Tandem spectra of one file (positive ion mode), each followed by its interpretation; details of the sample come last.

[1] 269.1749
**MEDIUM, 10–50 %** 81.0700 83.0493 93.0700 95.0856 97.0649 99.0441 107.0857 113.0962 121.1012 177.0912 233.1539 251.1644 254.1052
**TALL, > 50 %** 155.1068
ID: Ion C15H25O4+, likely [M+H]+ of C15H24O4; structure open. (p = 0.78). Observed at 442 s.
Peaks: m/z 81.0700 C6H9+ | m/z 83.0493 C5H7O+ | m/z 93.0700 C7H9+ | m/z 95.0856 C7H11+ | m/z 97.0649 C6H9O+ | m/z 99.0441 C5H7O2+ | m/z 107.0857 C8H11+ | m/z 113.0962 C7H13O+ | m/z 155.1068 C9H15O2+ | m/z 233.1539 C15H21O2+ loss of 2 H2O | m/z 251.1644 C15H23O3+ loss of H2O

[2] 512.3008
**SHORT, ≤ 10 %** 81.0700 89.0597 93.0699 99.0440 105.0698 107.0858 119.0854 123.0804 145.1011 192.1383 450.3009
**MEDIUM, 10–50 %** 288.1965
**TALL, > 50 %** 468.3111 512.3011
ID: Best ion formula, uncertain: C30H42NO6+. (p = 0.63). Observed at 459 s.
Peaks: m/z 81.0700 C6H9+ | m/z 93.0699 C7H9+ | m/z 99.0440 C5H7O2+ | m/z 105.0698 C8H9+ | m/z 107.0858 C8H11+ | m/z 119.0854 C9H11+ | m/z 123.0804 C8H11O+ | m/z 192.1383 C12H18NO+ | m/z 288.1965 C18H26NO2+ | m/z 450.3009 C29H40NO3+ loss of CH2O3 | m/z 468.3111 C29H42NO4+ loss of CO2 | m/z 512.3011 precursor

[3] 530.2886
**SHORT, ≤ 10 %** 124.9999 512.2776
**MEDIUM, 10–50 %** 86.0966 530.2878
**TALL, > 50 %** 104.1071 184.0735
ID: Candidate ion formulas, none certain: C26H45NO8P+, score 0.87. The first would be C26H44NO8P as [M+H]+. Under C26H45NO8P+: fragment formulas: 512.2776 C26H43NO7P+, 184.0735 C5H15NO4P+, 124.9999 C2H6O4P+, 104.1071 C5H14NO+, 86.0966 C5H12N+. Observed at 460 s.

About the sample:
Source given for the study: Ocean Environmental Samples
Mass spectrometer: Q Exactive
Method: Q Exactive
Setting: ocean, CCE P2107 cruise
Title: 220420 CCEP2107JA EnvMetabOrbi
Accession: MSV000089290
